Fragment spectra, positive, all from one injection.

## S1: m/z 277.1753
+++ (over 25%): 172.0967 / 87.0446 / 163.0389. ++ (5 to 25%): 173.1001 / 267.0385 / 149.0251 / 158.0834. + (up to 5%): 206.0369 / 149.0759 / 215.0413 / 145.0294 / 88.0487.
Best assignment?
Best ion formula, uncertain: C12H25N2O5+. (p = 0.90). Retention time: 1.2 min.
Peak assignments: 87.0446 C4H7O2+; 172.0967 C8H14NO3+

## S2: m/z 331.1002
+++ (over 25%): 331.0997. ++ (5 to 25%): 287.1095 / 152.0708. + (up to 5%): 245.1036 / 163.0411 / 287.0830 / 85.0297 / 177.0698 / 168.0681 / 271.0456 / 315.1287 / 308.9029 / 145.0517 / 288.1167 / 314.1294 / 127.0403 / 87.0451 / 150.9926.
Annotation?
Best ion formula, uncertain: C12H20NaO9+. Retention time: 1.2 min.

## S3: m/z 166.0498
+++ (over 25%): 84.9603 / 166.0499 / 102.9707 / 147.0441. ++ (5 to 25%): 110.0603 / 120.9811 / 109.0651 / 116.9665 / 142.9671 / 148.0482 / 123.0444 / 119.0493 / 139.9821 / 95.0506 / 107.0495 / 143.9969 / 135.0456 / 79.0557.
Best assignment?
Composition C8H8NO3+; not identified further. Possibly formed in the source. Much of the strong signal is not assigned to this ion. Retention time: 1.3 min.

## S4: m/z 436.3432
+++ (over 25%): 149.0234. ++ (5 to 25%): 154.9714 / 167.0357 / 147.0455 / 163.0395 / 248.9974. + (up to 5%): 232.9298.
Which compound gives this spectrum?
Best ion formula, uncertain: C26H46NO4+. (p = 0.69). Retention time: 1.3 min.
Chance of each structure for C26H42O4 [M+NH4]+: Dinonyl phthalate, CCCCCCCCCOC(=O)c1ccccc1C(=O)OCCCCCCCCC, p=0.13; something else, p=0.87
Peak assignments: 149.0234 C8H5O3+; 163.0395 C9H7O3+

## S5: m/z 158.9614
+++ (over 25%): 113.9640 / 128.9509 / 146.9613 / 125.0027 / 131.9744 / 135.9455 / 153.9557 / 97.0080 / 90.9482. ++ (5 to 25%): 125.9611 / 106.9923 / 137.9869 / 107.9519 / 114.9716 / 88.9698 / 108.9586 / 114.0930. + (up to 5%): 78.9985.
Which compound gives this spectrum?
Likely inorganic or metal-containing ion. (p = 0.80). Retention time: 1.3 min.

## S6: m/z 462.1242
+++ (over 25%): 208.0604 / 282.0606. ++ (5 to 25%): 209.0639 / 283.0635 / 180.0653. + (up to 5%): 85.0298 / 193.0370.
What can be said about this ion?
Best ion formula, uncertain: C18H24NO13+. (p = 0.57). Retention time: 1.5 min.
Peak assignments: 180.0653 C9H10NO3+; 208.0604 C10H10NO4+; 282.0606 C12H12NO7+

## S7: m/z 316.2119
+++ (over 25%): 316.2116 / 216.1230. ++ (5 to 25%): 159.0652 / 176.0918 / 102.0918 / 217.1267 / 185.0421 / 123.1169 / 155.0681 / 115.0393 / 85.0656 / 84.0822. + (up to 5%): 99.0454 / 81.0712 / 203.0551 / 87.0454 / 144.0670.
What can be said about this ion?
[M+H]+ of C16H29NO5; best candidate, uncertain: COC(=O)CCC(=O)OCCN1C(C)(C)CC(O)CC1(C)C. (p = 0.64). Retention time: 1.5 min.
Chance of each structure for C16H29NO5 [M+H]+: COC(=O)CCC(=O)OCCN1C(C)(C)CC(O)CC1(C)C, p=0.64; C=C(CC(=O)OC)OOCCN1C(C)(C)CC(O)CC1(C)C, p=0.06; COC(=O)CCC(=O)OCCN1C(C)(C)CCC(O)C1(C)C, p=0.03; something else, p=0.27
Peak assignments: 85.0656 C5H9O+; 102.0918 C5H12NO+; 115.0393 C5H7O3+; 123.1169 C9H15+; 159.0652 C7H11O4+; 176.0918 C7H14NO4+; 216.1230 C10H18NO4+; 316.2116 precursor

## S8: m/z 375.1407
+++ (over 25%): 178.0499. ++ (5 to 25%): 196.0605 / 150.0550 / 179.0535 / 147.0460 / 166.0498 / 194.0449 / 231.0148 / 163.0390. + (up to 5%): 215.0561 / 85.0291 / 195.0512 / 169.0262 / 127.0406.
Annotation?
Likely HMBOA + O-Hex, COc1ccc2c(c1)OC(OC1OC(CO)C(O)C(O)C1O)C(=O)N2 or a close isomer (C15H19NO9, [M+NH4]+). (p = 0.71). Retention time: 1.5 min.
Chance of each structure for C15H19NO9 [M+NH4]+: HMBOA + O-Hex, COc1ccc2c(c1)OC(OC1OC(CO)C(O)C(O)C1O)C(=O)N2, p=0.71; CON1C(=O)C(OC2OC(CO)C(O)C(O)C2O)Oc2ccccc21, p=0.05; COc1ccc2c(c1)OC(C1OC(CO)C(O)C(O)C1O)C(=O)N2O, p=0.04; something else, p=0.20
Peak assignments: 150.0550 C8H8NO2+; 163.0390 C9H7O3+; 166.0498 C8H8NO3+; 178.0499 C9H8NO3+; 194.0449 C9H8NO4+; 196.0605 C9H10NO4+; 231.0148 C8H7O8+

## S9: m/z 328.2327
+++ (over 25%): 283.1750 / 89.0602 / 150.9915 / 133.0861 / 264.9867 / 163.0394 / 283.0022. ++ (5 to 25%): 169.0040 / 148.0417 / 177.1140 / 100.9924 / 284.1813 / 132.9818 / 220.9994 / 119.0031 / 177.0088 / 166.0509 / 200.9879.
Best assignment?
Likely formula C14H30O7 ([M+NH4]+, ion C14H34NO7+). Retention time: 1.5 min.

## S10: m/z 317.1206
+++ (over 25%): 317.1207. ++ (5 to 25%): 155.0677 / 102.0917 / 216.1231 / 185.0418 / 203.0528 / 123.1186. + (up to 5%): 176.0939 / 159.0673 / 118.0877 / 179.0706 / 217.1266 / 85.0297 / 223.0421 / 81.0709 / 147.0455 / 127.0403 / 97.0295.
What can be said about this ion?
Likely formula C12H22O8 ([M+Na]+, ion C12H22NaO8+). Retention time: 1.6 min.

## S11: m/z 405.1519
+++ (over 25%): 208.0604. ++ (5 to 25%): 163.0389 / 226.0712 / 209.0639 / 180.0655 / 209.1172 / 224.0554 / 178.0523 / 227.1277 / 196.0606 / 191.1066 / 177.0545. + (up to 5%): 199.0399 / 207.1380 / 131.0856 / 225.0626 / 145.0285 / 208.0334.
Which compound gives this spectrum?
Best ion formula, uncertain: C16H25N2O10+. (p = 0.57). Retention time: 1.6 min.
Chance of each structure for C16H21NO10 [M+NH4]+: COc1ccc2c(c1OC)OC(OC1OC(CO)C(O)C(O)C1O)C(=O)N2, p=0.38; CON1C(=O)C(OC2OC(CO)C(O)C(O)C2O)Oc2cc(CO)ccc21, p=0.05; something else, p=0.57
Peak assignments: 131.0856 C10H11+; 163.0389 C9H7O3+; 177.0545 C10H9O3+; 180.0655 C9H10NO3+; 191.1066 C12H15O2+; 196.0606 C9H10NO4+; 199.0399 C12H7O3+; 207.1380 C13H19O2+; 208.0604 C10H10NO4+; 209.1172 C12H17O3+; 224.0554 C10H10NO5+; 226.0712 C10H12NO5+; 227.1277 C12H19O4+

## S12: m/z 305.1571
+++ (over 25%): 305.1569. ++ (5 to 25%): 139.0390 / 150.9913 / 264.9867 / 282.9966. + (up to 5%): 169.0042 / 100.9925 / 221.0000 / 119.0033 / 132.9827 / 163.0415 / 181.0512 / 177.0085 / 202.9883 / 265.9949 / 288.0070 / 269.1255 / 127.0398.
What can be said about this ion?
Composition C12H26NaO7+; not identified further. Another ion of the same compound would help confirm this. Retention time: 1.6 min.

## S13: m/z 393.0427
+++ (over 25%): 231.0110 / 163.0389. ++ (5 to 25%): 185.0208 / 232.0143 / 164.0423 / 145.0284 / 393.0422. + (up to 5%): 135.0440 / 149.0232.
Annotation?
[M+Na]+ of C15H14O11; best candidate, uncertain: 2-O-Caffeoylhydroxycitric acid, O=C(O)CC(O)(C(=O)O)C(OC(=O)C=Cc1ccc(O)c(O)c1)C(=O)O. (p = 0.59). Retention time: 1.6 min.
Chance of each structure for C15H14O11 [M+Na]+: 2-O-Caffeoylhydroxycitric acid, O=C(O)CC(O)(C(=O)O)C(OC(=O)C=Cc1ccc(O)c(O)c1)C(=O)O, p=0.59; something else, p=0.41
Peak assignments: 145.0284 C9H5O2+; 163.0389 C9H7O3+; 185.0208 C9H6NaO3+; 231.0110 C6H8NaO8+; 393.0422 precursor

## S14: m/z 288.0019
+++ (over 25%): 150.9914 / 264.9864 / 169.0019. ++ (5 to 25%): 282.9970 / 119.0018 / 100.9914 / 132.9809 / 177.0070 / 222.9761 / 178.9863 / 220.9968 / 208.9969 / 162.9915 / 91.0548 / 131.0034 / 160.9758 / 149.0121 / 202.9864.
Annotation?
Probably not a sample metabolite as such: calcium adduct ion, CaC9H9N2O5Na+. (p = 0.73). Retention time: 1.6 min.

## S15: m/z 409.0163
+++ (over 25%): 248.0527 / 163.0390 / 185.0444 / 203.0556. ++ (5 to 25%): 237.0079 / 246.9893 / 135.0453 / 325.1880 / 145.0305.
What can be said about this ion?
Best ion formula, uncertain: C15H14KO11+. Another ion of the same compound would help confirm this. (p = 0.55). Retention time: 1.6 min.
Peak assignments: 163.0390 C9H7O3+; 185.0444 C8H9O5+; 203.0556 C8H11O6+; 248.0527 C9H12O8+•

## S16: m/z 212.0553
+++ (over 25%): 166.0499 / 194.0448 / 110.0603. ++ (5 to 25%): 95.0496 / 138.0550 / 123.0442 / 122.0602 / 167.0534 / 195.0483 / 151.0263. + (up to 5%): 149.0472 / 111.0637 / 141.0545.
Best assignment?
Likely DIMBOA, COc1ccc2c(c1)OC(O)C(=O)N2O (C9H9NO5, [M+H]+). Likely class: Benzoxazines. (p = 0.80). Retention time: 1.7 min.
Chance of each structure for C9H9NO5 [M+H]+: DIMBOA, COc1ccc2c(c1)OC(O)C(=O)N2O, p=0.80; something else, p=0.20
Peak assignments: 95.0496 C6H7O+; 110.0603 C6H8NO+; 122.0602 C7H8NO+ (loss of C2H2O4); 123.0442 C7H7O2+ (loss of C2H3NO3); 138.0550 C7H8NO2+ (loss of C2H2O3); 166.0499 C8H8NO3+ (loss of CH2O2); 194.0448 C9H8NO4+ (loss of H2O)

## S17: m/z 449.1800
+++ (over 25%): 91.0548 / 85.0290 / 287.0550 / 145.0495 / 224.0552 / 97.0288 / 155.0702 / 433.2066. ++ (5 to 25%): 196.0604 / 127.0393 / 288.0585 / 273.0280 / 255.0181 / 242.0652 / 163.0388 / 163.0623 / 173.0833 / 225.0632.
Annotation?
Best ion formula, uncertain: C23H29O9+. (p = 0.52). Retention time: 1.7 min.
Peak assignments: 85.0290 C4H5O2+; 91.0548 C7H7+; 97.0288 C5H5O2+; 127.0393 C6H7O3+; 145.0495 C6H9O4+; 155.0702 C8H11O3+; 163.0388 C9H7O3+; 287.0550 C15H11O6+

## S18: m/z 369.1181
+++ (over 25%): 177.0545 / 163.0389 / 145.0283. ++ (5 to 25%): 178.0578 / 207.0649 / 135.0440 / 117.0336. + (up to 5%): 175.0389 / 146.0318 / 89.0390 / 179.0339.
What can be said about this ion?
[M+H]+ of C17H20O9; best candidate, uncertain: 3-O-Feruloylquinic acid, COc1cc(C=CC(=O)OC2CC(O)(C(=O)O)CC(O)C2O)ccc1O. Likely class: Organooxygen compounds. (p = 0.69). Retention time: 1.7 min.
Chance of each structure for C17H20O9 [M+H]+: 3-O-Feruloylquinic acid, COc1cc(C=CC(=O)OC2CC(O)(C(=O)O)CC(O)C2O)ccc1O, p=0.69; COc1ccc(C=CC(=O)OC2CC(O)(C(=O)O)CC(O)C2O)cc1O, p=0.08; 4-Feruloylquinic acid, COc1cc(C=CC(=O)OC2C(O)CC(O)(C(=O)O)CC2O)ccc1O, p=0.04; something else, p=0.19
Peak assignments: 117.0336 C8H5O+; 135.0440 C8H7O2+; 145.0283 C9H5O2+; 163.0389 C9H7O3+; 177.0545 C10H9O3+; 207.0649 C11H11O4+

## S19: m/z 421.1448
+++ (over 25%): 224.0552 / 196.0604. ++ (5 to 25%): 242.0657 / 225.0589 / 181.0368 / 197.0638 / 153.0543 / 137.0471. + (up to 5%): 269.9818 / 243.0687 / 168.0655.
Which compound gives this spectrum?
Likely COc1ccc2c(c1OC)OC(OC1OC(CO)C(O)C(O)C1O)C(=O)N2O or a close isomer (C16H21NO11, [M+NH4]+). Likely class: Organooxygen compounds. (p = 0.72). Retention time: 1.7 min.
Chance of each structure for C16H21NO11 [M+NH4]+: COc1ccc2c(c1OC)OC(OC1OC(CO)C(O)C(O)C1O)C(=O)N2O, p=0.72; something else, p=0.28
Peak assignments: 153.0543 C8H9O3+; 181.0368 C8H7NO4+•; 196.0604 C9H10NO4+; 224.0552 C10H10NO5+; 242.0657 C10H12NO6+

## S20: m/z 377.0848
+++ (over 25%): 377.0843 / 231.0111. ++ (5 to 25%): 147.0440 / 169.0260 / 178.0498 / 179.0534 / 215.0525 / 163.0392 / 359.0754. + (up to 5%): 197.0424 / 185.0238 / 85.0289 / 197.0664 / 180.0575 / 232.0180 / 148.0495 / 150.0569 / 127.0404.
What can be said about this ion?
[M+Na]+ of C16H18O9; best candidate, uncertain: Chlorogenic Acid, O=C(C=Cc1ccc(O)c(O)c1)OC1CC(O)(C(=O)O)CC(O)C1O. Likely class: Organooxygen compounds. (p = 0.60). Retention time: 1.8 min.
Chance of each structure for C16H18O9 [M+Na]+: Chlorogenic Acid, O=C(C=Cc1ccc(O)c(O)c1)OC1CC(O)(C(=O)O)CC(O)C1O, p=0.60; Cryptochlorogenic acid, O=C(C=Cc1ccc(O)c(O)c1)OC1C(O)CC(O)(C(=O)O)CC1O, p=0.09; 1-Caffeoylquinic acid, O=C(C=Cc1ccc(O)c(O)c1)OC1(C(=O)O)CC(O)C(O)C(O)C1, p=0.03; something else, p=0.28
Peak assignments: 85.0289 C4H5O2+; 147.0440 C9H7O2+; 163.0392 C9H7O3+; 169.0260 C9H6NaO2+; 197.0424 C7H10NaO5+; 197.0664 C6H13O7+; 215.0525 C7H12NaO6+; 231.0111 C6H8NaO8+; 359.0754 C16H16NaO8+ (loss of H2O); 377.0843 precursor

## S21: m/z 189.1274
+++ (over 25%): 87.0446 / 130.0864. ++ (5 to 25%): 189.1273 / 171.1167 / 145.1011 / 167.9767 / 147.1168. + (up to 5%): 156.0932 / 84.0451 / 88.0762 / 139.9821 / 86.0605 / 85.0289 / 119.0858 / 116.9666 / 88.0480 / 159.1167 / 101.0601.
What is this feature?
Best ion formula, uncertain: C13H17O+. Possibly formed in the source. Much of the strong signal is not assigned to this ion. Retention time: 1.8 min.

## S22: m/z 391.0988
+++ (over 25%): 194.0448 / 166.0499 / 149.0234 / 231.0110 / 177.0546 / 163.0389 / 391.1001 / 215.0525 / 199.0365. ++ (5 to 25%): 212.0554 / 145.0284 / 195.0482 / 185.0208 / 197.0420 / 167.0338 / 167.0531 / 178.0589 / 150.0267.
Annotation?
Composition C17H20NaO9+; not identified further. (p = 0.90). Retention time: 1.8 min.
Peak assignments: 145.0284 C9H5O2+; 149.0234 C8H5O3+; 163.0389 C9H7O3+; 167.0338 C8H7O4+; 177.0546 C10H9O3+; 185.0208 C9H6NaO3+; 197.0420 C7H10NaO5+; 199.0365 C10H8NaO3+; 215.0525 C7H12NaO6+; 231.0110 C6H8NaO8+; 391.1001 precursor

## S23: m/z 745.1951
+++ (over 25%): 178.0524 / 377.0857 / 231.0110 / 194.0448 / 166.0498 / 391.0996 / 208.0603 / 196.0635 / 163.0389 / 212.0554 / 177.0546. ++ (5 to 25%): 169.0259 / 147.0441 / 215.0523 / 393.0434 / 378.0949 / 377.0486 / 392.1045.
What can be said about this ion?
Likely formula C33H38O18 ([M+Na]+, ion C33H38NaO18+). This scan alone may not settle the call. (p = 0.87). Retention time: 1.8 min.
Peak assignments: 147.0441 C9H7O2+; 163.0389 C9H7O3+; 169.0259 C9H6NaO2+; 177.0546 C10H9O3+; 215.0523 C7H12NaO6+; 231.0110 C6H8NaO8+; 377.0486 C15H14NaO10+; 378.0949 C18H18O9+•; 391.0996 C17H20NaO9+; 393.0434 C15H14NaO11+

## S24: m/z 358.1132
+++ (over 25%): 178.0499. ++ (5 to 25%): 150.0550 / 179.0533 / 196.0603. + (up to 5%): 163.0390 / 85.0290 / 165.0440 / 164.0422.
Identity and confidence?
Likely HMBOA + O-Hex, COc1ccc2c(c1)OC(OC1OC(CO)C(O)C(O)C1O)C(=O)N2 or a close isomer (C15H19NO9, [M+H]+). (p = 0.75). Retention time: 1.8 min.
Chance of each structure for C15H19NO9 [M+H]+: HMBOA + O-Hex, COc1ccc2c(c1)OC(OC1OC(CO)C(O)C(O)C1O)C(=O)N2, p=0.75; COc1ccc2c(c1)OC(C1OC(CO)C(O)C(O)C1O)C(=O)N2O, p=0.03; something else, p=0.22
Peak assignments: 150.0550 C8H8NO2+; 178.0499 C9H8NO3+; 196.0603 C9H10NO4+

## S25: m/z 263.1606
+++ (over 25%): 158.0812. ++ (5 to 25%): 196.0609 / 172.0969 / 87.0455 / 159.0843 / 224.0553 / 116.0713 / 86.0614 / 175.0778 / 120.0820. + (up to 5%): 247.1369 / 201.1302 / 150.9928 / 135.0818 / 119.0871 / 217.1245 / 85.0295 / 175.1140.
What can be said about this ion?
Neutral losses: C3H9NO2 to 172.0969. By mass alone: 116.0713 C5H10NO2+. No formula scored well. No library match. Retention time: 1.9 min.

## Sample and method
Organism: Zea mays
Mass spectrometer: Q-Exactive
Method: Q-Exactive LC-MS/MS
Health: infected
Data set: 3D-Maize I
Repository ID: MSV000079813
